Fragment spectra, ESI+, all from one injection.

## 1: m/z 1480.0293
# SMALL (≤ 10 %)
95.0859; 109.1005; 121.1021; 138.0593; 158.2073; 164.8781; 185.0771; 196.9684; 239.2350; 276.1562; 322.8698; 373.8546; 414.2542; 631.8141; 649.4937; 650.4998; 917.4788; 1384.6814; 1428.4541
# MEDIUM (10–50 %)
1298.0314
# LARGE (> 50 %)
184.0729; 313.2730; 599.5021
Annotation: Probably PE 36:4, C41H74NO8P, as [2M+H]+. Another ion of the same compound would help confirm this. Estimated probability 0.88. Eluted at 3152 s.

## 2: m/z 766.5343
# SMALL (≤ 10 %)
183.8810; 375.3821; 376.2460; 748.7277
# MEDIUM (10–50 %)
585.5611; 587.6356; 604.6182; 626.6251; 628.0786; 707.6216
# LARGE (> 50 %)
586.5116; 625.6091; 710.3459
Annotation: Best ion formula, uncertain: C43H77NO8P+. Eluted at 3167 s.

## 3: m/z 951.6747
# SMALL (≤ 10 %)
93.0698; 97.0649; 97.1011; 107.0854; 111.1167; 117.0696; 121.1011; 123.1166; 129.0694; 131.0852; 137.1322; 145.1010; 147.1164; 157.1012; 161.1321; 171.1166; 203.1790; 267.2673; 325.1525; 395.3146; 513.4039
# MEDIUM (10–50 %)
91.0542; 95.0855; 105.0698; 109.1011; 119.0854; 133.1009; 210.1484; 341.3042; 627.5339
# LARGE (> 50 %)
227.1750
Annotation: Fragments with one fitting formula: 133.1009 C10H13+, 119.0854 C9H11+, 109.1011 C8H13+, 105.0698 C8H9+, 97.1011 C7H13+, 95.0855 C7H11+, 93.0698 C7H9+, 91.0542 C7H7+. Eluted at 3172 s.

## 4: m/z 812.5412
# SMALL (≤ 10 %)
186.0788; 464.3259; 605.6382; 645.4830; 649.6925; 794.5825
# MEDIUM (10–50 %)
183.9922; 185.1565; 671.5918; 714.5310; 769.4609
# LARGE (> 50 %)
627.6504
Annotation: Composition C44H79NO10P+; not identified further. This scan alone may not settle the call. Some main peaks are unassigned, so the spectrum may be mixed. Eluted at 3180 s.

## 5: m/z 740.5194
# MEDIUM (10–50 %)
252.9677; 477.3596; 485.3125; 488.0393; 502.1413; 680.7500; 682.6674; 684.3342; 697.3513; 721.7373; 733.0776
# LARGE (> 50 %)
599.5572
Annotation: Best ion formula, uncertain: C41H75NO8P+. Eluted at 3205 s.

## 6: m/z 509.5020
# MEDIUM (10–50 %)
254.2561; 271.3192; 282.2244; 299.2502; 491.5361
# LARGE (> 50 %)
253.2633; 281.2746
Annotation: Composition C32H65N2O2+; not identified further. This scan alone may not settle the call. Some main peaks are unassigned, so the spectrum may be mixed. Eluted at 3208 s.

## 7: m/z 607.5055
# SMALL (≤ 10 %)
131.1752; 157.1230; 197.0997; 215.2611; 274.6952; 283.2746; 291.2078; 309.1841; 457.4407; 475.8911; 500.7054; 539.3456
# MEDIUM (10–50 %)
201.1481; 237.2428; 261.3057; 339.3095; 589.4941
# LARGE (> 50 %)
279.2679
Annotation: Best ion formula, uncertain: C41H67O3+. Estimated probability 0.65. Eluted at 3235 s.

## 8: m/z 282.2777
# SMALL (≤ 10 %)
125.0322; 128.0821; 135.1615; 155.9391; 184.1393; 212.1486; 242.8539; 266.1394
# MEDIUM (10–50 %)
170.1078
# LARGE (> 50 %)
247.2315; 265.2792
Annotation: Best ion formula, uncertain: C18H36NO+. Some main peaks are unassigned, so the spectrum may be mixed. Eluted at 3275 s.

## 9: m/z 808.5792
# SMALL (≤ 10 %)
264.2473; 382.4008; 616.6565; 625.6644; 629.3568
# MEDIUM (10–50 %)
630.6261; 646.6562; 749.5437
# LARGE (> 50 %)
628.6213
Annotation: Probably PC 36:2, C44H84NO8P, as [M+Na]+. This scan alone may not settle the call. Estimated probability 0.73. Eluted at 3283 s.

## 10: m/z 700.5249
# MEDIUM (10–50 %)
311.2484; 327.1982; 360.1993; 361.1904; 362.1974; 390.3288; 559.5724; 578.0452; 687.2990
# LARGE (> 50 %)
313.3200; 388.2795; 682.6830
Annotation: Best ion formula, uncertain: C39H75NO7P+. Eluted at 3286 s.

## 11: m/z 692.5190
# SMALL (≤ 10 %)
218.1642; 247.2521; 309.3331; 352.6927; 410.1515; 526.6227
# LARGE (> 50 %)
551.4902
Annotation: Best ion formula, uncertain: C37H75NO8P+. Class: Glycerophospholipids. Estimated probability 0.72. Eluted at 3288 s.

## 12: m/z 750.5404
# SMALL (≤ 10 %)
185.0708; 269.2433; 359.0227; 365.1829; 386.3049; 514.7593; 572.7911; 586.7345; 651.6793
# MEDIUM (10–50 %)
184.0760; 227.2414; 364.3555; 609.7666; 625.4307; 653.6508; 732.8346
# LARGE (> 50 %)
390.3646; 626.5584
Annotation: Composition C43H77NO7P+; not identified further. This scan alone may not settle the call. Eluted at 3290 s.

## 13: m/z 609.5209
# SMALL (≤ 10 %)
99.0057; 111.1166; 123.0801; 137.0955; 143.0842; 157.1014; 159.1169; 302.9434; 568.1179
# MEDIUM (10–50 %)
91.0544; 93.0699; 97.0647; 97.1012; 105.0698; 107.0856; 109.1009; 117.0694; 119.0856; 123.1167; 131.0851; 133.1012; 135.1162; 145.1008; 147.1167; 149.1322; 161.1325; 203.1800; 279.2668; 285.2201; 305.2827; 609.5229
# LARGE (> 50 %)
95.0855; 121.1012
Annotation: Candidate ion formulas, none certain: C41H69O3+, score 0.86. If right, neutral C41H68O3, [M+H]+. If C41H69O3+: fragment formulas: 121.1012 C9H13+, 95.0855 C7H11+. Eluted at 3295 s.

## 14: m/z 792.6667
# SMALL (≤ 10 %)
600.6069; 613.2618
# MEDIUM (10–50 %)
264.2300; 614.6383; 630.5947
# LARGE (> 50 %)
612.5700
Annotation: Probably HexCer 42:2;O2, C48H91NO8, as [M+H-H2O]+. This scan alone may not settle the call. Estimated probability 0.75. Eluted at 3308 s.

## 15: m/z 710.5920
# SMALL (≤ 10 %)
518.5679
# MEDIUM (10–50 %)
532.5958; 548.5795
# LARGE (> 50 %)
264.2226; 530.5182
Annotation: Best ion formula, uncertain: C42H80NO7+. This scan alone may not settle the call. Eluted at 3314 s.

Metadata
Source: Mus musculus
Mass spectrometer: LTQ Orbitrap Velos
Study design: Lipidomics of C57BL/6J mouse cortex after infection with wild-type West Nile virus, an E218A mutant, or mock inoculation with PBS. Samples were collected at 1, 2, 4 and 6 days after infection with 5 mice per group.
Sample: strain: C57BL/6J; treatment: mock (PBS); method: LC-MS/MS lipidomics, positive mode, C18 150 mm; time: 6 days; material: brain cortex; extract: MPLEx chloroform/methanol, lipid phase
Data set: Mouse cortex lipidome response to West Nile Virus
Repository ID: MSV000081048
